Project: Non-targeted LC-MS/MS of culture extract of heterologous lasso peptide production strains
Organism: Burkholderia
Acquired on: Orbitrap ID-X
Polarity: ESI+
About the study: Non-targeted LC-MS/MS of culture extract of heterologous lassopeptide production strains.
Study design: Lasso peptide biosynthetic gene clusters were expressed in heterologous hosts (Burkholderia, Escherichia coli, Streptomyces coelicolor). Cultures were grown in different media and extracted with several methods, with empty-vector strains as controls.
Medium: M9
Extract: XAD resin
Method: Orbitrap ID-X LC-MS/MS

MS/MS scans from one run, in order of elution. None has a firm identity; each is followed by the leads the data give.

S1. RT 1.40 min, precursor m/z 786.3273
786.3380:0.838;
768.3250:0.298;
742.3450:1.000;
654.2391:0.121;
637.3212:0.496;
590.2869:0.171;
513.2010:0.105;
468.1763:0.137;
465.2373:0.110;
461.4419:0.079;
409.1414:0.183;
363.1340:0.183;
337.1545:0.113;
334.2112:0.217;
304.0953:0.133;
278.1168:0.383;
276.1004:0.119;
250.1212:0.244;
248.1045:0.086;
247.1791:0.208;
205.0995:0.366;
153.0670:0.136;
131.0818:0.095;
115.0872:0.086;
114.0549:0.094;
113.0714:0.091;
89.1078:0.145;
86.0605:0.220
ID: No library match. No formula scored well. By mass alone: 131.0818 C5H11N2O2+, 114.0549 C5H8NO2+, 113.0714 C5H9N2O+, 89.1078 C4H13N2+, 86.0605 C4H8NO+.

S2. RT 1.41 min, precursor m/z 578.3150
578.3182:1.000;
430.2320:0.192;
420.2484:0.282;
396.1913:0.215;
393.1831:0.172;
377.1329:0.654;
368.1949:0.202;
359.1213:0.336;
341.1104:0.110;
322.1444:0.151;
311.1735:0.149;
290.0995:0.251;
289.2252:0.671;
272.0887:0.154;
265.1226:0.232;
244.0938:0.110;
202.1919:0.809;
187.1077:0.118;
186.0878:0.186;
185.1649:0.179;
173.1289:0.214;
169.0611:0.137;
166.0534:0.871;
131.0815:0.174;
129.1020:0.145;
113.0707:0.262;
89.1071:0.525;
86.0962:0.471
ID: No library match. No formula scored well. By mass alone: 173.1289 C8H17N2O2+, 169.0611 C7H9N2O3+, 131.0815 C5H11N2O2+, 129.1020 C6H13N2O+, 113.0707 C5H9N2O+, 89.1071 C4H13N2+, 86.0962 C5H12N+. Often a marker: 86.0962 (leucine or isoleucine immonium); isomers are possible.

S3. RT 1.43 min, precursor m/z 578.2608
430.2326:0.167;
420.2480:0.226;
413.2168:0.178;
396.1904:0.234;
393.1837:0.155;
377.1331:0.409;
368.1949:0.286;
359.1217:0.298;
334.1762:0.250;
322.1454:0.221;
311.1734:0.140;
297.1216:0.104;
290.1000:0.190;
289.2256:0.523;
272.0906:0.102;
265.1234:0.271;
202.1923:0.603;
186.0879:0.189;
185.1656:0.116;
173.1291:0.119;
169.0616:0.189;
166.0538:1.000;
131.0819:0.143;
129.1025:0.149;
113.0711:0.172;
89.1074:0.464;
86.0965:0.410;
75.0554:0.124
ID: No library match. No formula scored well. By mass alone: 131.0819 C5H11N2O2+, 129.1025 C6H13N2O+, 113.0711 C5H9N2O+, 89.1074 C4H13N2+, 86.0965 C5H12N+, 75.0554 C2H7N2O+. Often a marker: 86.0965 (leucine or isoleucine immonium); isomers are possible.

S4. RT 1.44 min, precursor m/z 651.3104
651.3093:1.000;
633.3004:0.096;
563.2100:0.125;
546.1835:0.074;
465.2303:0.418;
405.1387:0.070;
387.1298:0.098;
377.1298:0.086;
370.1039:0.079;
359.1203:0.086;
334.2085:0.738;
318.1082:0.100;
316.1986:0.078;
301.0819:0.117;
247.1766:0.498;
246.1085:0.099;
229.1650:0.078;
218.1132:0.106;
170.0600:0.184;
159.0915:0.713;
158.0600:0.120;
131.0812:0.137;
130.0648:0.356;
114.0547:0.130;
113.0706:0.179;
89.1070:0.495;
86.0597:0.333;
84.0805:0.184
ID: Best ion formula, uncertain: C28H43N8O10+. Another ion of the same compound would help confirm this.
Assigned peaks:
  m/z 84.0805 C5H10N+
  m/z 86.0597 C4H8NO+
  m/z 89.1070 C4H13N2+
  m/z 113.0706 C5H9N2O+
  m/z 114.0547 C5H8NO2+
  m/z 130.0648 C9H8N+
  m/z 131.0812 C5H11N2O2+
  m/z 158.0600 C10H8NO+
  m/z 159.0915 C10H11N2+
  m/z 170.0600 C11H8NO+
  m/z 218.1132 C8H16N3O4+
  m/z 229.1650 C10H21N4O2+
  m/z 246.1085 C9H16N3O5+
  m/z 247.1766 C10H23N4O3+
  m/z 301.0819 C15H13N2O5+
  m/z 316.1986 C13H26N5O4+
  m/z 318.1082 C15H16N3O5+
  m/z 334.2085 C13H28N5O5+
  m/z 370.1039 C18H16N3O6+
  m/z 377.1298 C13H21N4O9+
  m/z 465.2303 C17H33N6O9+
  m/z 563.2100 C24H31N6O10+ (loss of C4H12N2)
  m/z 633.3004 C28H41N8O9+ (loss of H2O)
  m/z 651.3093 C28H43N8O10+ (precursor)

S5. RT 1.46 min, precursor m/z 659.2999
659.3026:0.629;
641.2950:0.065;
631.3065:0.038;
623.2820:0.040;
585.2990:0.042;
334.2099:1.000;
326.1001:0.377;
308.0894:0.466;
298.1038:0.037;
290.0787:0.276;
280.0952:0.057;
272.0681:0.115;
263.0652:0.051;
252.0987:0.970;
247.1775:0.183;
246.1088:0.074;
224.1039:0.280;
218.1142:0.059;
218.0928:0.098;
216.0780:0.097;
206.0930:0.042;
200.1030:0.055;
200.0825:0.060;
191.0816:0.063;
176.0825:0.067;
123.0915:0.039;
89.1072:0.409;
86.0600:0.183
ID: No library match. No formula scored well. By mass alone: 89.1072 C4H13N2+, 86.0600 C4H8NO+.

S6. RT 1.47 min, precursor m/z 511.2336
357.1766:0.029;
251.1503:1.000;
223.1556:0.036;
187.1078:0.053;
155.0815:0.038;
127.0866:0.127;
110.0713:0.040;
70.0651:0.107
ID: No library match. No formula scored well. By mass alone: 127.0866 C6H11N2O+, 70.0651 C4H8N+.

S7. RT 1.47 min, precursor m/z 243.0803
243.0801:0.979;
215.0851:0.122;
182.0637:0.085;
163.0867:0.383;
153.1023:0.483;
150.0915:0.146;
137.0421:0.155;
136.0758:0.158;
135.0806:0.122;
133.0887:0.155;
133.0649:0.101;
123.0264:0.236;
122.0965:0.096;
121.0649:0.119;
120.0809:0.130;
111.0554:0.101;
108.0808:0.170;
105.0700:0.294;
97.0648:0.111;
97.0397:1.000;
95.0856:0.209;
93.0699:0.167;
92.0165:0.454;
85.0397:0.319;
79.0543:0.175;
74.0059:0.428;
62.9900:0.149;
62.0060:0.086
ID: Best ion formula, uncertain: C10H15N2O3S+.
Assigned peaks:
  m/z 62.0060 CH4NS+
  m/z 62.9900 CH3OS+
  m/z 74.0059 C2H4NS+
  m/z 79.0543 C6H7+
  m/z 85.0397 C3H5N2O+
  m/z 92.0165 C2H6NOS+
  m/z 93.0699 C7H9+
  m/z 95.0856 C7H11+
  m/z 97.0397 C4H5N2O+
  m/z 97.0648 C6H9O+
  m/z 105.0700 C8H9+
  m/z 108.0808 C7H10N+
  m/z 111.0554 C5H7N2O+
  m/z 120.0809 C8H10N+
  m/z 121.0649 C8H9O+
  m/z 122.0965 C8H12N+
  m/z 123.0264 C7H7S+
  m/z 133.0649 C9H9O+
  m/z 135.0806 C9H11O+
  m/z 136.0758 C8H10NO+
  m/z 137.0421 C8H9S+
  m/z 150.0915 C9H12NO+ (loss of CH3NO2S)
  m/z 153.1023 C8H13N2O+ (loss of C2H2O2S)
  m/z 163.0867 C9H11N2O+ (loss of CH4O2S)
  m/z 182.0637 C9H12NOS+ (loss of CH3NO2)
  m/z 215.0851 C9H15N2O2S+ (loss of CO)
  m/z 243.0801 C10H15N2O3S+ (precursor)

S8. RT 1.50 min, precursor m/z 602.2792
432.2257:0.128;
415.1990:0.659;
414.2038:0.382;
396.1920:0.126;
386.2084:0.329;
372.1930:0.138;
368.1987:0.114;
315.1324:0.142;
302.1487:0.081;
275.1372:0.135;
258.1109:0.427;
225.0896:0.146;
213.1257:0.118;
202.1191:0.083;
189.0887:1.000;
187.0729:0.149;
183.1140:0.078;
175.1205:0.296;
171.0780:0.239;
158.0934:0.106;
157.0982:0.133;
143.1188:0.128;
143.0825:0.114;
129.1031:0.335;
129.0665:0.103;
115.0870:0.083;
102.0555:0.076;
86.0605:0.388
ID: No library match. No formula scored well. By mass alone: 115.0870 C5H11N2O+, 102.0555 C4H8NO2+, 86.0605 C4H8NO+.

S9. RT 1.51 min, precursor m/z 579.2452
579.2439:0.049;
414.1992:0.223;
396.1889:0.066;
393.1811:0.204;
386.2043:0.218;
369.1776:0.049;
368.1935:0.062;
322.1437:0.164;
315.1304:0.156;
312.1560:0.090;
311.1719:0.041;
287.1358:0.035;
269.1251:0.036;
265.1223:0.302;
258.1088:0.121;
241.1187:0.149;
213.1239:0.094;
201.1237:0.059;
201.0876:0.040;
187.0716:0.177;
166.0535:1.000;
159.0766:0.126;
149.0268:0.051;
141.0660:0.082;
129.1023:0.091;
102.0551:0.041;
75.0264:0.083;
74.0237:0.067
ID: Ion C22H39N6O10S+, likely [M+H]+ of C22H38N6O10S; structure open.
Assigned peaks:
  m/z 74.0237 C2H4NO2+
  m/z 75.0264 C3H7S+
  m/z 102.0551 C4H8NO2+
  m/z 129.1023 C6H13N2O+
  m/z 141.0660 C6H9N2O2+
  m/z 149.0268 C5H9O3S+
  m/z 159.0766 C6H11N2O3+
  m/z 166.0535 C5H12NO3S+
  m/z 187.0716 C7H11N2O4+
  m/z 201.1237 C9H17N2O3+
  m/z 213.1239 C10H17N2O3+
  m/z 258.1088 C10H16N3O5+
  m/z 311.1719 C14H23N4O4+
  m/z 312.1560 C14H22N3O5+
  m/z 315.1304 C12H19N4O6+
  m/z 368.1935 C16H26N5O5+
  m/z 369.1776 C16H25N4O6+
  m/z 386.2043 C16H28N5O6+
  m/z 393.1811 C15H29N4O6S+
  m/z 414.1992 C17H28N5O7+
  m/z 579.2439 C22H39N6O10S+ (precursor)

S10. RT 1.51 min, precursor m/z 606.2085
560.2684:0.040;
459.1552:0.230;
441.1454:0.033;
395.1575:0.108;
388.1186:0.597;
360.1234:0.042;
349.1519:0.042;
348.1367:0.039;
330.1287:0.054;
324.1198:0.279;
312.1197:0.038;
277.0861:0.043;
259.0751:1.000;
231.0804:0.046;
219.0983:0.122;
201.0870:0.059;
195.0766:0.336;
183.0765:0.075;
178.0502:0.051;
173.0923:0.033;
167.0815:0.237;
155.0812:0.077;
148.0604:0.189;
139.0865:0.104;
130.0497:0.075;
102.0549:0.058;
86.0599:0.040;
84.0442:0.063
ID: Ion C23H36N5O12S+, likely [M+H]+ of C23H35N5O12S; structure open. Likely class: Polypeptides.
Candidates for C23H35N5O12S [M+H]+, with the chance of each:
  CC(NC(=O)C(CCC(=O)O)NC(=O)C(CCS(C)=O)NC(=O)C1CCC(=O)N1)C(=O)NC(CCC(=O)O)C(=O)O (in silico) (0.21)
  something else (0.79)
Assigned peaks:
  m/z 84.0442 C4H6NO+
  m/z 86.0599 C4H8NO+
  m/z 102.0549 C4H8NO2+
  m/z 130.0497 C5H8NO3+
  m/z 139.0865 C7H11N2O+
  m/z 148.0604 C5H10NO4+
  m/z 155.0812 C7H11N2O2+
  m/z 167.0815 C8H11N2O2+
  m/z 178.0502 C9H8NO3+
  m/z 183.0765 C8H11N2O3+
  m/z 195.0766 C9H11N2O3+
  m/z 201.0870 C8H13N2O4+
  m/z 219.0983 C8H15N2O5+
  m/z 324.1198 C14H18N3O6+
  m/z 459.1552 C18H27N4O8S+

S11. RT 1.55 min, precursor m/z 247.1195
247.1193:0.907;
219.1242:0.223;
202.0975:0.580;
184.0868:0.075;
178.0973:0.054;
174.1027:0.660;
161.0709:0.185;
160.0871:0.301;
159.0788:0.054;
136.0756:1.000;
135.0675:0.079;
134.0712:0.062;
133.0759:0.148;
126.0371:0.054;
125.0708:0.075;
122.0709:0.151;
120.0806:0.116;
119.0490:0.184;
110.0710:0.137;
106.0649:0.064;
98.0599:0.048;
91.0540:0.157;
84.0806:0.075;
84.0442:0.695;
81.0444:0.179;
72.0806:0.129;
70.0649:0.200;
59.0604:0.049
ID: Ion C12H15N4O2+, likely [M+H]+ of C12H14N4O2; structure open.
Assigned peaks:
  m/z 59.0604 C2H7N2+
  m/z 70.0649 C4H8N+
  m/z 72.0806 C4H10N+
  m/z 81.0444 C4H5N2+
  m/z 84.0442 C4H6NO+
  m/z 84.0806 C5H10N+
  m/z 91.0540 C7H7+
  m/z 98.0599 C5H8NO+
  m/z 106.0649 C7H8N+
  m/z 110.0710 C5H8N3+
  m/z 119.0490 C8H7O+
  m/z 120.0806 C8H10N+
  m/z 122.0709 C6H8N3+
  m/z 125.0708 C6H9N2O+
  m/z 134.0712 C7H8N3+
  m/z 136.0756 C8H10NO+
  m/z 160.0871 C9H10N3+ (loss of C3H5NO2)
  m/z 161.0709 C9H9N2O+ (loss of C3H6N2O)
  m/z 174.1027 C10H12N3+ (loss of C2H3NO2)
  m/z 178.0973 C9H12N3O+ (loss of C3H3NO)
  m/z 184.0868 C11H10N3+ (loss of CH5NO2)
  m/z 202.0975 C11H12N3O+ (loss of CH3NO)
  m/z 219.1242 C11H15N4O+ (loss of CO)
  m/z 247.1193 C12H15N4O2+ (precursor)

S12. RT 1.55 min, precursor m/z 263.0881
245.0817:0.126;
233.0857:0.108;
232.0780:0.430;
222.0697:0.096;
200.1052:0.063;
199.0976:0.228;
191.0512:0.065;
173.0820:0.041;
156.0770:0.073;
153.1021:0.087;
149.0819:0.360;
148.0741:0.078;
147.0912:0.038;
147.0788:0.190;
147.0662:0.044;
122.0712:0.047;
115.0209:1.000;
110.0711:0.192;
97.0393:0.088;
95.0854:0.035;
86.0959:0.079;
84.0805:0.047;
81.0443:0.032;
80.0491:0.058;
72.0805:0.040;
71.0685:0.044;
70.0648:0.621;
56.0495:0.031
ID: Best ion formula, uncertain: C10H17N2O4S+. What was isolated is the M+2 isotope of that ion.

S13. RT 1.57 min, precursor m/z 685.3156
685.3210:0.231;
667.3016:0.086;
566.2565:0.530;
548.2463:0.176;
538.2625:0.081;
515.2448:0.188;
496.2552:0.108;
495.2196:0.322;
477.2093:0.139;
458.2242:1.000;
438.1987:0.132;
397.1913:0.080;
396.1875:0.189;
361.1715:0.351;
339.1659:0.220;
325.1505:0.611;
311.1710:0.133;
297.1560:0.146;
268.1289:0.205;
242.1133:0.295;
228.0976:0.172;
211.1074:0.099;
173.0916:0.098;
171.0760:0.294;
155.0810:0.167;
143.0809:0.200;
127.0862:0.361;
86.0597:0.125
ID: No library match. Tentative formulas, best first: C27H49N4O16+, score 0.12. By mass alone: 173.0916 C7H13N2O3+, 171.0760 C7H11N2O3+, 155.0810 C7H11N2O2+, 127.0862 C6H11N2O+, 86.0597 C4H8NO+.

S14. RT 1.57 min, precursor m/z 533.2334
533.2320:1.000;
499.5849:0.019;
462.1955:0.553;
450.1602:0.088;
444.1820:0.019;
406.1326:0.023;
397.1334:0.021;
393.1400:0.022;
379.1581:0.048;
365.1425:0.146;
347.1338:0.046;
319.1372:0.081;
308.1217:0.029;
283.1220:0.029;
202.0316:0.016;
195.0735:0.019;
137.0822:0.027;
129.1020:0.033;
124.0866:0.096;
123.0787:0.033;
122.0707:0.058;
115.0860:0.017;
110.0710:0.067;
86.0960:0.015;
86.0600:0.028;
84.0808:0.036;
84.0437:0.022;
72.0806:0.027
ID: [M+Na]+ of C22H34N6O8; a weak lead is CC(NC(=O)C1CCCN1C(=O)CNC(=O)C1CC(O)CN1C(=O)C1CCCN1C(=O)CN)C(=O)O or something close to it. Likely class: Polypeptides. Another ion of the same compound would help confirm this.
Assigned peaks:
  m/z 72.0806 C4H10N+
  m/z 84.0808 C5H10N+
  m/z 86.0600 C4H8NO+
  m/z 110.0710 C5H8N3+
  m/z 122.0707 C6H8N3+
  m/z 123.0787 C6H12NaO+
  m/z 124.0866 C6H10N3+
  m/z 129.1020 C6H13N2O+
  m/z 137.0822 C6H9N4+
  m/z 283.1220 C20H15N2+
  m/z 308.1217 C12H19N3NaO5+
  m/z 406.1326 C15H21N5NaO7+
  m/z 450.1602 C17H25N5NaO8+ (loss of C5H9N)
  m/z 462.1955 C19H29N5NaO7+ (loss of C3H5NO)
  m/z 533.2320 C22H34N6NaO8+ (precursor)

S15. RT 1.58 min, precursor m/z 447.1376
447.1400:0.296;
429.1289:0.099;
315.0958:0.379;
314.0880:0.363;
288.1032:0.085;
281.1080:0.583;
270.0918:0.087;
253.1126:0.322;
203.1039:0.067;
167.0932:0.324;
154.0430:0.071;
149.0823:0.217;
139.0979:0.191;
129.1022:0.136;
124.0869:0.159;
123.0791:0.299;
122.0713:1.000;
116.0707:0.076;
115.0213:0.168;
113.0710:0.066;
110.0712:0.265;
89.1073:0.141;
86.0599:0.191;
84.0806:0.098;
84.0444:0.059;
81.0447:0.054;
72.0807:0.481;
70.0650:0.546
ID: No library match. No formula scored well. By mass alone: 167.0932 C7H11N4O+, 149.0823 C7H9N4+, 139.0979 C6H11N4+, 129.1022 C6H13N2O+, 124.0869 C6H10N3+, 122.0713 C6H8N3+, 116.0707 C5H10NO2+, 113.0710 C5H9N2O+, 110.0712 C5H8N3+, 89.1073 C4H13N2+, 86.0599 C4H8NO+, 84.0806 C5H10N+, 84.0444 C4H6NO+, 81.0447 C4H5N2+, 72.0807 C4H10N+, 70.0650 C4H8N+. Often a marker: 110.0712 (histidine immonium), 70.0650 (proline immonium); isomers are possible.

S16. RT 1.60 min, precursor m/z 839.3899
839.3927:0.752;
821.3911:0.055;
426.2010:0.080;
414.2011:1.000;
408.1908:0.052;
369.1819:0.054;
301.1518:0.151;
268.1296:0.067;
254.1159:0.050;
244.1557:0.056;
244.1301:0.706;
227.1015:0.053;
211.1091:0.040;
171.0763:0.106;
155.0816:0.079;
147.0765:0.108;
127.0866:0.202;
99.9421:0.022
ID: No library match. No formula scored well. By mass alone: 171.0763 C7H11N2O3+, 155.0816 C7H11N2O2+, 147.0765 C5H11N2O3+, 127.0866 C6H11N2O+.

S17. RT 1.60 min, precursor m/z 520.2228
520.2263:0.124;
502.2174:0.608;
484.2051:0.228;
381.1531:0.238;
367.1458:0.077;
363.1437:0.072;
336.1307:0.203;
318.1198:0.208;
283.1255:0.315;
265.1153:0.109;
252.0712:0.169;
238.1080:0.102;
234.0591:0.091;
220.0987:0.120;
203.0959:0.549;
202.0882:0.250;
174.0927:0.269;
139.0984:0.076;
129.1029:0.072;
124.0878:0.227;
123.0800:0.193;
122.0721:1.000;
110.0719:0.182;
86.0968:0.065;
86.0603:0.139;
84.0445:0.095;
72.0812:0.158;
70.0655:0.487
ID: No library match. No formula scored well. By mass alone: 123.0800 C8H11O+, 86.0968 C5H12N+, 86.0603 C4H8NO+, 84.0445 C4H6NO+, 72.0812 C4H10N+, 70.0655 C4H8N+. Often a marker: 70.0655 (proline immonium); isomers are possible.

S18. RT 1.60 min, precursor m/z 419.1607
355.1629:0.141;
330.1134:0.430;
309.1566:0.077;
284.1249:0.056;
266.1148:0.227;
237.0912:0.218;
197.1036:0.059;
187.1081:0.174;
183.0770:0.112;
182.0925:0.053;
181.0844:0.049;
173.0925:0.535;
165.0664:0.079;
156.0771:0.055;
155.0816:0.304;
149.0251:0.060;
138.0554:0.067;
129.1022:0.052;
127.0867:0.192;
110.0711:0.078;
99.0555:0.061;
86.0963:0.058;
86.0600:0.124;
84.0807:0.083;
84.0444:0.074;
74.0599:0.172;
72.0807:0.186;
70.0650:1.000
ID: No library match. Tentative formulas, best first: C24H23N2O5+, score 0.71. Top candidate: [M+H]+ of C24H22N2O5. Under C24H23N2O5+: assigned ions: 330.1134 C21H16NO3+, 237.0912 C16H13O2+, 187.1081 C8H15N2O3+, 183.0770 C8H11N2O3+, 173.0925 C7H13N2O3+, 165.0664 C8H9N2O2+, 155.0816 C7H11N2O2+, 138.0554 C7H8NO2+, 129.1022 C6H13N2O+, 127.0867 C6H11N2O+, 99.0555 C4H7N2O+, 86.0963 C5H12N+, 86.0600 C4H8NO+, 84.0807 C5H10N+, 84.0444 C4H6NO+, 74.0599 C3H8NO+, 72.0807 C4H10N+, 70.0650 C4H8N+.

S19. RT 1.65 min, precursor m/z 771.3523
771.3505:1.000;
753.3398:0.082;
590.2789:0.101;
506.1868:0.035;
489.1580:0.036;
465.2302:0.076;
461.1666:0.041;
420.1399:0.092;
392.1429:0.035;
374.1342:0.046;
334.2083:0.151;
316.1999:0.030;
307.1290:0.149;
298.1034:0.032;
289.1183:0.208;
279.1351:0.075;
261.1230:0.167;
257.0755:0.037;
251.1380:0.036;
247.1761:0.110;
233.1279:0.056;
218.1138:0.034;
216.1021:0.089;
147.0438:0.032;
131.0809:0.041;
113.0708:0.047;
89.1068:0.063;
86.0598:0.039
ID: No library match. No formula scored well. Mass differences fit H2O to 753.3398. By mass alone: 113.0708 C5H9N2O+, 89.1068 C4H13N2+, 86.0598 C4H8NO+.
